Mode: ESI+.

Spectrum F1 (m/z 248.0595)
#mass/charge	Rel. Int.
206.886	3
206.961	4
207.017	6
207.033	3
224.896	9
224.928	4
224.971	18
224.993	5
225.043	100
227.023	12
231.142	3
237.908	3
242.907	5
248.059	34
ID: Reads as siloxane background ion. CE 10.

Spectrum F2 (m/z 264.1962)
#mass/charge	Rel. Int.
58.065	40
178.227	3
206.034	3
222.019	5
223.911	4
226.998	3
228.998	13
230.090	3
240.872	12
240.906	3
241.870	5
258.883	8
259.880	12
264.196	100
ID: Tentatively Tramadol, COc1cccc(C2(O)CCCCC2CN(C)C)c1 (C16H25NO2, [M+H]+). CE 10.

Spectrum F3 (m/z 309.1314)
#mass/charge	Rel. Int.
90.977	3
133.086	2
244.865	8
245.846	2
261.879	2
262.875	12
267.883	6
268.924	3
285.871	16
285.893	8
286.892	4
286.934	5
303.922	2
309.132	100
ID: Fragments with one fitting formula: 133.086 C6H13O3+. CE 10.

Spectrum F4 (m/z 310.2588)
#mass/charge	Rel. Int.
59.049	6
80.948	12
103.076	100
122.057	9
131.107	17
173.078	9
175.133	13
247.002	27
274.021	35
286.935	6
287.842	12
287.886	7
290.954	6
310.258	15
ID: C15H36NO5+; most likely C15H32O5 as [M+NH4]+. No structure assigned. A better scan would help confirm this. CE 10.
Peaks: 59.049 = C3H7O+; 103.076 = C5H11O2+; 131.107 = C7H15O2+; 310.258 = precursor

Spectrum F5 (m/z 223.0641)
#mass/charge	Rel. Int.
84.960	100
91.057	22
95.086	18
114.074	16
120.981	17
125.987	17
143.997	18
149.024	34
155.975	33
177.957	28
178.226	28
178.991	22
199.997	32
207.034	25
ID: Fragments with one fitting formula: 95.086 C7H11+. CE 30.

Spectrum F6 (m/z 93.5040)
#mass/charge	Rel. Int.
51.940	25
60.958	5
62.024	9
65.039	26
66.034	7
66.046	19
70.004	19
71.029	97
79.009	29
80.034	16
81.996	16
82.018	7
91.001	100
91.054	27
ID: Unknown. CE 15.

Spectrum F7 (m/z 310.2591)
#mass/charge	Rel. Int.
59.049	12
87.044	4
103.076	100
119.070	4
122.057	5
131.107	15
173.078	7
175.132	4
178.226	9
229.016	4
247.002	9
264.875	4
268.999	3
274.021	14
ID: C15H36NO5+; most likely C15H32O5 as [M+NH4]+. No structure assigned. A better scan would help confirm this. CE 15.
Peaks: 59.049 = C3H7O+; 103.076 = C5H11O2+; 131.107 = C7H15O2+

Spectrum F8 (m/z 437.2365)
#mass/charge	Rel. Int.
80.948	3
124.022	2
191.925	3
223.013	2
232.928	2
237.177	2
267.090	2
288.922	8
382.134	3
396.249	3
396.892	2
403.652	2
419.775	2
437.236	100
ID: Ion formula C18H38NaO10+; adduct and structure open. This ion alone may not settle the call. CE 15.

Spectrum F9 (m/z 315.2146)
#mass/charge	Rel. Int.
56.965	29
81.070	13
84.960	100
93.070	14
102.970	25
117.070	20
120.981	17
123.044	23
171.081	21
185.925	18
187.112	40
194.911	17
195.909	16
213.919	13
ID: Ion formula C15H32NaO5+; adduct and structure open. This ion alone may not settle the call. Some main peaks are unassigned, so the spectrum may be mixed. CE 60.

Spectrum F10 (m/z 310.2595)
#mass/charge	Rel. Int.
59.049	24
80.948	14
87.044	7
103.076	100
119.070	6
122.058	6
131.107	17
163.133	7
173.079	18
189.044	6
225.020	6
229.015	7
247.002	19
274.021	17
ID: C15H36NO5+; most likely C15H32O5 as [M+NH4]+. No structure assigned. A better scan would help confirm this. CE 20.
Peaks: 59.049 = C3H7O+; 87.044 = C4H7O2+; 103.076 = C5H11O2+; 119.070 = C5H11O3+; 131.107 = C7H15O2+; 163.133 = C8H19O3+

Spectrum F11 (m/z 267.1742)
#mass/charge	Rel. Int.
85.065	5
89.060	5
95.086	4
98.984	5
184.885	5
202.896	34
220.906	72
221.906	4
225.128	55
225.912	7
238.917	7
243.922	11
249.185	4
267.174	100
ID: Losses from the precursor: C3H6 to 225.128. Fragments with one fitting formula: 89.060 C4H9O2+, 85.065 C5H9O+. CE 20.

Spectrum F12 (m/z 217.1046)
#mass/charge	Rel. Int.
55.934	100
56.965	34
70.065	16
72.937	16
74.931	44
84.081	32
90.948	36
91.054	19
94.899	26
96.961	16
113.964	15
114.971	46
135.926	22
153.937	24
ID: Fragments with one fitting formula: 91.054 C7H7+, 84.081 C5H10N+, 70.065 C4H8N+. Commonly read as 91.054 (benzyl or tropylium), 84.081 (lysine or pipecolate immonium), 70.065 (proline immonium), though other structures fit. CE 50.

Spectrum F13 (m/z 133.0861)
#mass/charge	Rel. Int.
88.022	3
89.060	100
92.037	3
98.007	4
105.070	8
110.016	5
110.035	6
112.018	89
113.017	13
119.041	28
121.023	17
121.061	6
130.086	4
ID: Ion formula C6H13O3+; adduct and structure open. Possibly formed in the source. CE 10.

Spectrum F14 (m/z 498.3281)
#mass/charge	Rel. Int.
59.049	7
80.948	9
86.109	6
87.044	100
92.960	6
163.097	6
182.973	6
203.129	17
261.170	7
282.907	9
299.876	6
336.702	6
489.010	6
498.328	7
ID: Formula candidates: C23H48NO10+ 0.35. Fragments with one fitting formula: 163.097 C7H15O4+, 87.044 C4H7O2+, 59.049 C3H7O+. CE 20.

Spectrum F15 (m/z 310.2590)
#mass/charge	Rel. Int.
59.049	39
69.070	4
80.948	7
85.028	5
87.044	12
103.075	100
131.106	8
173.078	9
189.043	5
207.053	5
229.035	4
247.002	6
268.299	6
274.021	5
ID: C15H36NO5+; most likely C15H32O5 as [M+NH4]+. No structure assigned. CE 25.
Peaks: 59.049 = C3H7O+; 69.070 = C5H9+; 85.028 = C4H5O2+; 87.044 = C4H7O2+; 103.075 = C5H11O2+; 131.106 = C7H15O2+

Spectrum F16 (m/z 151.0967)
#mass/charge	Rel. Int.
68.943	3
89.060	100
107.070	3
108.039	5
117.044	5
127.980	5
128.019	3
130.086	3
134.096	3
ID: C6H15O4+; most likely C6H14O4 as [M+H]+. No structure assigned. A better scan would help confirm this. CE 20.
Peaks: 89.060 = C4H9O2+
Chance of each structure for C6H14O4 [M+H]+: Triethylene glycol, OCCOCCOCCO, p=0.41; none of these, p=0.59

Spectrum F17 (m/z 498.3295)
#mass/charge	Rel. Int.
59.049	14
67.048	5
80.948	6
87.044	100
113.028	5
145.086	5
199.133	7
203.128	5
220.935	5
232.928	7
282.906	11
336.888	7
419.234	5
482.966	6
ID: Fragments with one fitting formula: 87.044 C4H7O2+, 59.049 C3H7O+. CE 25.

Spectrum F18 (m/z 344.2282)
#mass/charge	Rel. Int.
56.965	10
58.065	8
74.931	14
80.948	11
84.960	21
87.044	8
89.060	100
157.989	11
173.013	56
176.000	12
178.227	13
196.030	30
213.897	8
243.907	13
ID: Tentatively heptaethylene glycol, OCCOCCOCCOCCOCCOCCOCCO (C14H30O8, [M+NH4]+). Some main peaks are unassigned, so the spectrum may be mixed. CE 60.

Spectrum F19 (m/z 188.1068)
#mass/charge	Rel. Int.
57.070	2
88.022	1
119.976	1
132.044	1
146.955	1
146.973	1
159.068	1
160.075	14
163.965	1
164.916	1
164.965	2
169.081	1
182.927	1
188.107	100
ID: C12H14NO+; most likely C12H13NO as [M+H]+. No structure assigned. A better scan would help confirm this. CE 10.
Peaks: 57.070 = C4H9+; 132.044 = C8H6NO+; 160.075 = C10H10NO+; 188.107 = precursor

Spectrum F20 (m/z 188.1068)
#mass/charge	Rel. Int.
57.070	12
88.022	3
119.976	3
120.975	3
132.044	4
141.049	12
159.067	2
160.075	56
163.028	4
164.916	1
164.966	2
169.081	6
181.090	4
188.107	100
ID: C12H14NO+; most likely C12H13NO as [M+H]+. No structure assigned. CE 15.
Peaks: 57.070 = C4H9+; 132.044 = C8H6NO+; 160.075 = C10H10NO+; 188.107 = precursor

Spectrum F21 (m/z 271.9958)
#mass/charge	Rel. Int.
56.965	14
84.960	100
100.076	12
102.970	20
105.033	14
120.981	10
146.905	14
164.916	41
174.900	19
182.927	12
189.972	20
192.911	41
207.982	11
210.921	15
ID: Reads as inorganic or metal-containing ion. CE 50.

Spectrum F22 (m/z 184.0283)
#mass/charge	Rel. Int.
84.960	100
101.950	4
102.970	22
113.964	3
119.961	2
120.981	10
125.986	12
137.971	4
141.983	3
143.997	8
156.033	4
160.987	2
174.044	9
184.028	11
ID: Reads as inorganic or metal-containing ion. CE 20.

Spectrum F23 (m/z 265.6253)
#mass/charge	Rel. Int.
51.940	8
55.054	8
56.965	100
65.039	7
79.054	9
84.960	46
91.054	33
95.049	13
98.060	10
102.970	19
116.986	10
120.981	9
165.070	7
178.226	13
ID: Fragments with one fitting formula: 65.039 C5H5+, 55.054 C4H7+. CE 80.

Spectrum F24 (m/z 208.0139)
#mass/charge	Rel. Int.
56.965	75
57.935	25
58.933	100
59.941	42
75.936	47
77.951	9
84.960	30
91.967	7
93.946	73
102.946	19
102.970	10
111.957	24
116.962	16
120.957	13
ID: Reads as inorganic or metal-containing ion. CE 80.

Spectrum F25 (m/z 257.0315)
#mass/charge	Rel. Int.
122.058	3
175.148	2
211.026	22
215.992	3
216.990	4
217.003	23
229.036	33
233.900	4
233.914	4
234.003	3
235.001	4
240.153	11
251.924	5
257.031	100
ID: Reads as inorganic or metal-containing ion. A better scan would help confirm this. CE 10.

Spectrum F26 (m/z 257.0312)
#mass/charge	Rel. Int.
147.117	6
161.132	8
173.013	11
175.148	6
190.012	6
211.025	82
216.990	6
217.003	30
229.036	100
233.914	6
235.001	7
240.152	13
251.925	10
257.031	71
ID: Reads as inorganic or metal-containing ion. A better scan would help confirm this. CE 15.

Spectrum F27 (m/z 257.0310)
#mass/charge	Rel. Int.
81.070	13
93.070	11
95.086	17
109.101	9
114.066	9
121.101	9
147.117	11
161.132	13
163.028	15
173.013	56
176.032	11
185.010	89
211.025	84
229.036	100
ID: Formula candidates: C11H13O3S2+ 0.53. Top candidate: [M+H]+ of C11H12O3S2. If C11H13O3S2+: peaks explained: 229.036 C10H13O2S2+, 211.025 C10H11OS2+, 185.010 C8H9OS2+, 121.101 C9H13+, 109.101 C8H13+, 95.086 C7H11+, 93.070 C7H9+, 81.070 C6H9+. Losses from the precursor: CO to 229.036, CH2O2 to 211.025. CE 30.

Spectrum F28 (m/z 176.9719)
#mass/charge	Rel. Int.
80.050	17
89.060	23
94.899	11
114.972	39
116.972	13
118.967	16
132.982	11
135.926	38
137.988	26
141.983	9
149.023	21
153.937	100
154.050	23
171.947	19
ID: Reads as inorganic or metal-containing ion. CE 25.

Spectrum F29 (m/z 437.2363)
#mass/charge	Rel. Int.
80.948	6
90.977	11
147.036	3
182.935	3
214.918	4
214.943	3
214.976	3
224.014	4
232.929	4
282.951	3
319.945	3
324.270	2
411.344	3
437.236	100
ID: Ion formula C18H38NaO10+; adduct and structure open. This ion alone may not settle the call. CE 40.

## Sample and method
Source given for the study: Homo sapiens
Data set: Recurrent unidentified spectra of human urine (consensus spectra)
